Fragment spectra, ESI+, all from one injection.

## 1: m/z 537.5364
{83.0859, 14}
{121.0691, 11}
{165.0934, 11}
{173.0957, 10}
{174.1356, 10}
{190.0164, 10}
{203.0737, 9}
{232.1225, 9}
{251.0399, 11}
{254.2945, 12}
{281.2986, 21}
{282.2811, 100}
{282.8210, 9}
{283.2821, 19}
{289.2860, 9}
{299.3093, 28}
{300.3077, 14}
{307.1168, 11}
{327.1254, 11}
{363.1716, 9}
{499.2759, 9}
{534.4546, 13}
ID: Best ion formula, uncertain: C34H69N2O2+. This scan alone may not settle the call. Much of the strong signal is not assigned to this ion. It comes off at 630 s.

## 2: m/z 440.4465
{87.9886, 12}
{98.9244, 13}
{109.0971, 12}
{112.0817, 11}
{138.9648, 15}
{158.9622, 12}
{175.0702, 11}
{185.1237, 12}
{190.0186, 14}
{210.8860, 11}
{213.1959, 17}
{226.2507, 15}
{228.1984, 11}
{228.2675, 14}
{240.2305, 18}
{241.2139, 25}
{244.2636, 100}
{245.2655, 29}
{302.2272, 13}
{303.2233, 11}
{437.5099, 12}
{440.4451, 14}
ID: Best ion formula, uncertain: C28H58NO2+. Much of the strong signal is not assigned to this ion. It comes off at 681 s.

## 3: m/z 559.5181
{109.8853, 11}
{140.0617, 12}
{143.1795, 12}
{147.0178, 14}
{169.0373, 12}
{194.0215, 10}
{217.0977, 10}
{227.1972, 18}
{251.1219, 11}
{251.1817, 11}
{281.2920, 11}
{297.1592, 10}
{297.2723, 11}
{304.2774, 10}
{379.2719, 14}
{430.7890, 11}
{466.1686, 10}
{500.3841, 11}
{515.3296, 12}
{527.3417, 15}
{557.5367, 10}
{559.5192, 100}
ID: Ion formula C34H68N2NaO2+; adduct and structure open. This ion alone may not settle the call. It comes off at 667 s.

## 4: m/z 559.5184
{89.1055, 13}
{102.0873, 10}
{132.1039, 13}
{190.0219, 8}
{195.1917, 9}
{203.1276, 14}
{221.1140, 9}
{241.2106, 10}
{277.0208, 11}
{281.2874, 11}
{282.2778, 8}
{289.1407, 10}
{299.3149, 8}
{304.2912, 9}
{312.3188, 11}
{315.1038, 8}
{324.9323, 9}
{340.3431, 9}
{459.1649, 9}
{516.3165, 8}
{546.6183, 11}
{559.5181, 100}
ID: Best ion formula, uncertain: C34H68N2NaO2+. This ion alone may not settle the call. It comes off at 629 s.

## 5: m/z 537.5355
{131.0821, 9} C5H11N2O2+
{143.0865, 6}
{163.0028, 6}
{195.0997, 6}
{200.9177, 6}
{211.0934, 6}
{235.0984, 8}
{253.1113, 7}
{260.7472, 7}
{264.2641, 6}
{267.1772, 6}
{271.2410, 7} C20H31+
{281.2941, 30} C18H37N2+
{282.2777, 100} C18H36NO+
{283.1147, 7}
{283.2820, 8}
{299.3040, 19} C18H39N2O+
{299.3591, 7}
{300.3034, 8}
{310.3130, 6}
{395.1789, 6}
{499.2715, 10}
ID: Best ion formula, uncertain: C34H69N2O2+. It comes off at 631 s.
Ranked candidates for C34H68N2O2 [M+H]+: N-[2-(hexadecanoylamino)ethyl]hexadecanamide, CCCCCCCCCCCCCCCC(=O)NCCNC(=O)CCCCCCCCCCCCCCC, p=0.38; 2-hexyl-N-[2-(2-hexyldecanoylamino)ethyl]decanamide, CCCCCCCCC(CCCCCC)C(=O)NCCNC(=O)C(CCCCCC)CCCCCCCC, p=0.03; none of these, p=0.59

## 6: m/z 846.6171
{87.0384, 9}
{124.9958, 8}
{146.9838, 8} C4H4O4P+
{182.0937, 9} C6H17NO3P+
{184.0744, 100} C12H10NO+
{186.0799, 9}
{267.0050, 8} C11H8O6P+
{350.9935, 8}
{451.3685, 8}
{576.4556, 10}
{603.5508, 9} C43H71O+
{604.3324, 7}
{605.5352, 8} C35H73O7+
{619.4227, 8}
{660.6174, 14}
{661.6044, 14}
{662.6273, 18}
{721.9410, 8}
{738.5446, 8}
{791.5782, 8} C43H84O10P+
{844.6223, 10}
{844.6758, 10}
ID: Tentatively the lipid PS 40:1 (C46H88NO10P, [M+H]+). This scan alone may not settle the call. It comes off at 545 s.

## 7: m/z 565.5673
{111.1138, 9}
{167.0965, 7}
{195.8696, 8}
{220.9777, 7}
{222.1139, 7}
{281.2964, 40} C18H37N2+
{282.2781, 75} C18H36NO+
{283.2823, 28}
{284.2852, 8}
{299.3058, 24} C18H39N2O+
{300.3036, 9}
{309.3257, 14} C20H41N2+
{310.3107, 100} C20H40NO+
{310.3842, 7}
{311.3154, 27}
{322.2106, 7}
{327.3355, 26} C20H43N2O+
{327.3708, 7}
{383.0161, 8}
{399.1682, 8}
{523.3813, 11}
{563.3660, 9}
ID: Best ion formula, uncertain: C36H73N2O2+. It comes off at 635 s.
Ranked candidates for C36H72N2O2 [M+H]+: N-[2-(hexadecanoylamino)ethyl]octadecanamide, CCCCCCCCCCCCCCCCCC(=O)NCCNC(=O)CCCCCCCCCCCCCCC, p=0.29; N-[4-(hexadecanoylamino)butyl]hexadecanamide, CCCCCCCCCCCCCCCC(=O)NCCCCNC(=O)CCCCCCCCCCCCCCC, p=0.06; none of these, p=0.65

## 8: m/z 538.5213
{96.0805, 11} C6H10N+
{176.0663, 7}
{184.9783, 7}
{190.0255, 9}
{198.9927, 7}
{227.9559, 8}
{236.2322, 7}
{238.2529, 6} C16H32N+
{248.2572, 7}
{250.9959, 9}
{252.2719, 33}
{256.2624, 7} C16H34NO+
{264.2684, 100} C18H34N+
{265.2753, 37}
{266.2801, 16}
{267.1079, 7}
{281.2955, 7}
{282.2806, 53}
{282.3164, 7} C19H40N+
{283.2816, 16}
{284.2994, 9}
{405.2726, 7}
ID: Tentatively the lipid Cer 34:1;O2 (C34H67NO3, [M+H]+). It comes off at 756 s.

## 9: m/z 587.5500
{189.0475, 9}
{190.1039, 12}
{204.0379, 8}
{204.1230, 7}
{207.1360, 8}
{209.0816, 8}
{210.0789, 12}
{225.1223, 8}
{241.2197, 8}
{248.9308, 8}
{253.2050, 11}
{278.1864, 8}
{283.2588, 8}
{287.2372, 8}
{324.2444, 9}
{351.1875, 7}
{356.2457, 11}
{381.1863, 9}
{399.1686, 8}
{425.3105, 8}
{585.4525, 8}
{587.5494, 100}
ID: Best ion formula, uncertain: C36H72N2NaO2+. This ion alone may not settle the call. It comes off at 623 s.

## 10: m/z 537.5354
{101.0694, 4}
{254.2472, 5} C16H32NO+
{281.2948, 15} C18H37N2+
{282.2796, 100} C18H36NO+
{283.2829, 18}
{284.2904, 3}
{299.3043, 20} C18H39N2O+
{300.3053, 4}
{310.3070, 4}
ID: [M+H]+ of C34H68N2O2; a weak lead is N-[2-(hexadecanoylamino)ethyl]hexadecanamide, CCCCCCCCCCCCCCCC(=O)NCCNC(=O)CCCCCCCCCCCCCCC or something close to it. It comes off at 635 s.
Ranked candidates for C34H68N2O2 [M+H]+: N-[2-(hexadecanoylamino)ethyl]hexadecanamide, CCCCCCCCCCCCCCCC(=O)NCCNC(=O)CCCCCCCCCCCCCCC, p=0.64; none of these, p=0.36

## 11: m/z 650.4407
{134.0897, 10}
{158.0139, 14}
{174.0540, 8} C10H8NO2+
{180.8940, 12}
{184.0725, 100} C5H15NO4P+
{238.8574, 13}
{258.8345, 9}
{278.1166, 13} C18H16NO2+
{296.2752, 9}
{296.8572, 11}
{299.1873, 8}
{305.2555, 12}
{325.1684, 11} C20H23NO3+•
{338.9322, 10}
{365.1626, 8}
{377.3265, 9} C21H45O5+
{515.2684, 11}
{518.1467, 11}
{568.3614, 8} C27H55NO9P+
{577.3964, 10}
{606.2056, 9}
{650.4341, 23} C33H65NO9P+ precursor
ID: Tentatively the lipid PC 25:1;O (C33H64NO9P, [M+H]+). It comes off at 468 s.

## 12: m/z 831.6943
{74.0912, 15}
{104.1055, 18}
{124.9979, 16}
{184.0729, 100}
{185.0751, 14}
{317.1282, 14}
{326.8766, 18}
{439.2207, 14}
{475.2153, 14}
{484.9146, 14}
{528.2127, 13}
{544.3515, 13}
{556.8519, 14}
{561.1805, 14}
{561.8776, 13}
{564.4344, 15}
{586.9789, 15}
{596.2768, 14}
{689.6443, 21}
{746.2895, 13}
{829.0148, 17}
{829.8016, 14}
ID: Tentatively the lipid SM 42:1;O3 (C47H95N2O7P, [M+H]+). Much of the strong signal is not assigned to this ion. It comes off at 410 s.

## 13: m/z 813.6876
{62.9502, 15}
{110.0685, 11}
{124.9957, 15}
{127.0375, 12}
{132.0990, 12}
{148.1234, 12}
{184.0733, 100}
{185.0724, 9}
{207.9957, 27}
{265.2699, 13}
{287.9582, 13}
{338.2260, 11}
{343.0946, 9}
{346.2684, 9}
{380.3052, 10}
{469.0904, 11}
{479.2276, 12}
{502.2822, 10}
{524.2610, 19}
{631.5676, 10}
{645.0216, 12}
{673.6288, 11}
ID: Best ion formula, uncertain: C47H94N2O6P+. It comes off at 412 s.

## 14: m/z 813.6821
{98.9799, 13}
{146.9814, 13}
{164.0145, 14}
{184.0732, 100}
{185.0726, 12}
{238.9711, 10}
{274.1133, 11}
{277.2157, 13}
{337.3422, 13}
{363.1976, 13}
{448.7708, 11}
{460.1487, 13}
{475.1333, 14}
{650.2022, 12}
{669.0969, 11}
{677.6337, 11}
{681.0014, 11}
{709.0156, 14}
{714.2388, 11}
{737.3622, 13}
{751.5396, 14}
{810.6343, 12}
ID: Best ion formula, uncertain: C47H94N2O6P+. Much of the strong signal is not assigned to this ion. It comes off at 410 s.

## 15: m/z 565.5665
{88.9778, 5}
{144.0631, 6}
{154.8811, 5}
{213.1148, 6}
{222.8670, 6}
{250.2370, 6}
{271.9093, 5}
{281.2977, 13}
{282.2796, 76} C18H36NO+
{283.2813, 28}
{298.3557, 6}
{299.3071, 22}
{300.3078, 6}
{309.3304, 19}
{310.3105, 100} C20H40NO+
{311.3140, 20}
{312.3147, 6}
{327.3372, 22} C20H43N2O+
{328.3443, 8}
{441.3022, 5}
{496.1324, 5}
{565.5693, 7} C36H73N2O2+ precursor
ID: Best ion formula, uncertain: C36H73N2O2+. It comes off at 633 s.
Ranked candidates for C36H72N2O2 [M+H]+: N-[2-(hexadecanoylamino)ethyl]octadecanamide, CCCCCCCCCCCCCCCCCC(=O)NCCNC(=O)CCCCCCCCCCCCCCC, p=0.20; N-[4-(hexadecanoylamino)butyl]hexadecanamide, CCCCCCCCCCCCCCCC(=O)NCCCCNC(=O)CCCCCCCCCCCCCCC, p=0.11; none of these, p=0.69

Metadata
Organism: Homo sapiens
MS platform: maXis
Study design: Sputum samples were collected from a single non-cystic fibrosis patient at several time points. The design is a longitudinal series with three injections per time point, plus blanks.
Clinical group: non-cystic fibrosis
Method: maXis
Material: sputum
Time: day -230
Dataset: Rapid Response non-CF1
MassIVE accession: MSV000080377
